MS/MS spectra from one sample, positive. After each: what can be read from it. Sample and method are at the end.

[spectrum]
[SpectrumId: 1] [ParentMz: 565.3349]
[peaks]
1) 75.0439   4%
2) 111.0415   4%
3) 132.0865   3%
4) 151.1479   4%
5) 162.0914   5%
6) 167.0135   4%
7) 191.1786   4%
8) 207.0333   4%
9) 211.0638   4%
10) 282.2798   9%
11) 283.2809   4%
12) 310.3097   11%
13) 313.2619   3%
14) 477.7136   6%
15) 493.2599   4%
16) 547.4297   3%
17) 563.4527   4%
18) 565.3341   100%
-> Fragments with one fitting formula: 151.1479 C11H19+, 75.0439 C3H7O2+. No formula scored well. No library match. Elutes at 13.4 min.

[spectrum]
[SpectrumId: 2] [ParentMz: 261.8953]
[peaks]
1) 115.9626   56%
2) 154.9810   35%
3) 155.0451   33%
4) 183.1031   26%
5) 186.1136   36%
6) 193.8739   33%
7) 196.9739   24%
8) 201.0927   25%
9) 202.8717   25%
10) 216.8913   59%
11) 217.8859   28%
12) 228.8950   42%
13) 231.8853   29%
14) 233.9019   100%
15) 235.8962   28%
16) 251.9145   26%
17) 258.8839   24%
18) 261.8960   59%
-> Reads as inorganic or metal-containing ion. (p = 0.65). Elutes at 13.6 min.

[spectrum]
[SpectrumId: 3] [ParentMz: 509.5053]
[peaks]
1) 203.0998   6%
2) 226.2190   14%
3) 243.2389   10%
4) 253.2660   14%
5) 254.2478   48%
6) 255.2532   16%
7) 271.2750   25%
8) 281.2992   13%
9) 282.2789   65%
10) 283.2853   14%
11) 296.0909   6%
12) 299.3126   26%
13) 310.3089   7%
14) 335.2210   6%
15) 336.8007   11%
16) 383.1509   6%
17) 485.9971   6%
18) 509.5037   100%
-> Tentative composition C32H65N2O2+. Likely class: Fatty Acyls. (p = 0.55). Elutes at 13.6 min.
Chance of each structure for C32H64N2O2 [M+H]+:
  N-[2-(tetradecanoylamino)ethyl]hexadecanamide, CCCCCCCCCCCCCCCC(=O)NCCNC(=O)CCCCCCCCCCCCC, p=14%
  N-[4-(tetradecanoylamino)butyl]tetradecanamide, CCCCCCCCCCCCCC(=O)NCCCCNC(=O)CCCCCCCCCCCCC, p=4%
  something else, p=82%
Annotated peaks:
  254.2478: C16H32NO+
  271.2750: C16H35N2O+
  282.2789: C18H36NO+
  509.5037: C32H65N2O2+ (precursor)

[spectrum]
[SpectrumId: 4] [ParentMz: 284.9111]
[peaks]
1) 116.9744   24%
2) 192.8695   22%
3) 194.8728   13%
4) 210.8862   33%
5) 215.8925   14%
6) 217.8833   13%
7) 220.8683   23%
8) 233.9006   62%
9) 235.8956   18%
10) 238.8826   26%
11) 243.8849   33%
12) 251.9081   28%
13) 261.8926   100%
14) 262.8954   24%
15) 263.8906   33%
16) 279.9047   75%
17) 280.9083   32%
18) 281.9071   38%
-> Reads as inorganic or metal-containing ion. (p = 0.65). Elutes at 13.5 min.

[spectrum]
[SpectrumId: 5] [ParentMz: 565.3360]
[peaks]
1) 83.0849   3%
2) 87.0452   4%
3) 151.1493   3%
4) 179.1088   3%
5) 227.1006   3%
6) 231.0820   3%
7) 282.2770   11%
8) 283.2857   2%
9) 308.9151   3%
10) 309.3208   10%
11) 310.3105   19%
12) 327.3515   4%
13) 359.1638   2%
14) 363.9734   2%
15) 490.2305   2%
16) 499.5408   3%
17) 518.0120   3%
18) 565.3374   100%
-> Fragments with one fitting formula: 83.0849 C6H11+. No formula scored well. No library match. Elutes at 13.5 min.

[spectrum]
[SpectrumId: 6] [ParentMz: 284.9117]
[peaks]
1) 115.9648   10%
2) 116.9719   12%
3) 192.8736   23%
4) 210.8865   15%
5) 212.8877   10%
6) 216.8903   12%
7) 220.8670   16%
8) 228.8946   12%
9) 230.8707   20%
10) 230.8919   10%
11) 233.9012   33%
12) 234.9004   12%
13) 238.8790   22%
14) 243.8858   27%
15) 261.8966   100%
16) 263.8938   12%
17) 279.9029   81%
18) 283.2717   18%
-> Reads as inorganic or metal-containing ion. (p = 0.65). Elutes at 13.6 min.

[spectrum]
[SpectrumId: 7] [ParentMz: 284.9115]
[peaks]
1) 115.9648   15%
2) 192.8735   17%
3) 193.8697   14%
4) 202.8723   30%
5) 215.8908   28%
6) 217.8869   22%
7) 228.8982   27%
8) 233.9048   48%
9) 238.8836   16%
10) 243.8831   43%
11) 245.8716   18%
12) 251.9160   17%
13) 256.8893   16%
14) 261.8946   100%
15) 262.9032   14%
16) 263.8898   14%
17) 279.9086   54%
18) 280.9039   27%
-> Reads as inorganic or metal-containing ion. (p = 0.65). Elutes at 13.3 min.

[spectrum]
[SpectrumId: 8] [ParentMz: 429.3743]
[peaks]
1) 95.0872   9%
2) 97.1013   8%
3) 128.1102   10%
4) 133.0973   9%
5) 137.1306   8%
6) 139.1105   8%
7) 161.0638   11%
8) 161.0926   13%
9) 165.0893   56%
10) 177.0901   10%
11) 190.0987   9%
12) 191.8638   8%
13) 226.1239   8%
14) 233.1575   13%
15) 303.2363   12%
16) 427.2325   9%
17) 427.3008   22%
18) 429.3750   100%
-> Ion formula C29H49O2+; adduct and structure open. This scan alone may not settle the call. Some main peaks are unassigned, so the spectrum may be mixed. Elutes at 13.5 min.

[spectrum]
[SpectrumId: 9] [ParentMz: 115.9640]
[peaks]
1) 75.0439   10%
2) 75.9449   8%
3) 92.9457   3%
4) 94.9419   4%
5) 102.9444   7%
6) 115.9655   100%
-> Reads as inorganic or metal-containing ion. (p = 0.65). Elutes at 13.4 min.

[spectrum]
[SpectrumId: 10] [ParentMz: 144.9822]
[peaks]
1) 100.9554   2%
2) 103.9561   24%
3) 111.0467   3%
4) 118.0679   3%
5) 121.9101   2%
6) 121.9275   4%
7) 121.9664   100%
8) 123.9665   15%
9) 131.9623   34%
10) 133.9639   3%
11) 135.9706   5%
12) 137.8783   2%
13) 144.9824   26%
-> Reads as inorganic or metal-containing ion. (p = 0.80). Elutes at 13.3 min.

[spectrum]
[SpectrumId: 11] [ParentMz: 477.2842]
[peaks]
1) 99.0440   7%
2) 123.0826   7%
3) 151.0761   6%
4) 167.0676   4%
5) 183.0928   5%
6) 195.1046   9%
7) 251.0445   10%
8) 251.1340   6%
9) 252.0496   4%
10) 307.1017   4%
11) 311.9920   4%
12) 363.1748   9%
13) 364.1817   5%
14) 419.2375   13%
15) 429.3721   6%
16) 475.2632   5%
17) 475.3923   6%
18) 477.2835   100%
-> Fragments with one fitting formula: 151.0761 C9H11O2+. No formula scored well. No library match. Elutes at 13.3 min.

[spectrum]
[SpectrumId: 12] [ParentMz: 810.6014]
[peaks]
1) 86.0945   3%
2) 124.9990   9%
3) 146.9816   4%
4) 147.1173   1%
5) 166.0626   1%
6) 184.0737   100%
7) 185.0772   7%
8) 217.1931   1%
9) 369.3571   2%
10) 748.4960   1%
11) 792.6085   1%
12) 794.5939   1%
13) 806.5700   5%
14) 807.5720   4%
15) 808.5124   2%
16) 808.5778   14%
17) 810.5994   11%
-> Likely formula C46H84NO8P ([M+H]+, ion C46H85NO8P+). Likely class: Glycerophospholipids. This scan alone may not settle the call. (p = 0.88). Elutes at 13.3 min.
Annotated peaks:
  184.0737: C5H15NO4P+
  810.5994: C46H85NO8P+ (precursor)

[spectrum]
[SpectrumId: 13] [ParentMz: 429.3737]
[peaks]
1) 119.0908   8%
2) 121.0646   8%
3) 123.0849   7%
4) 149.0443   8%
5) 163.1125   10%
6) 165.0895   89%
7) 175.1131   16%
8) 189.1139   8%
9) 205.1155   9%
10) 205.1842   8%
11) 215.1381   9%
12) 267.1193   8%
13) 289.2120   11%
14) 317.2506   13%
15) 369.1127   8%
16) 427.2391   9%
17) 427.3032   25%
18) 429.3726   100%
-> Tentative composition C29H49O2+. Elutes at 13.4 min.

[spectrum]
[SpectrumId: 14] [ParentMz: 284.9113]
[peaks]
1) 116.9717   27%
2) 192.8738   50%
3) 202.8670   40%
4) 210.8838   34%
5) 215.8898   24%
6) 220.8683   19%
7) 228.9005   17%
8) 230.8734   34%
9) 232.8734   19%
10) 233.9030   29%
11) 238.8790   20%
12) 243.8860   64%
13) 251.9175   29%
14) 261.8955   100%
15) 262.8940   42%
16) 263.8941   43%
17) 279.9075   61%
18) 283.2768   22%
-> Reads as inorganic or metal-containing ion. (p = 0.65). Elutes at 13.5 min.

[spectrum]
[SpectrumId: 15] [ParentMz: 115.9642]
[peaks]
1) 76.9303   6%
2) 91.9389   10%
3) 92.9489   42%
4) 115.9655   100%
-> Reads as inorganic or metal-containing ion. This scan alone may not settle the call. (p = 0.78). Elutes at 13.5 min.

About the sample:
Species: Homo sapiens
Acquired on: maXis 4G
Preparation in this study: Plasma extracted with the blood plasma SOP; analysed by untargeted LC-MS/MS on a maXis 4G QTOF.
Clinical group: healthy
Material: blood plasma
Dataset: Nobel twin study blood plasma
Keywords: blood, serum, twins, NAFLD, Cirrhosis
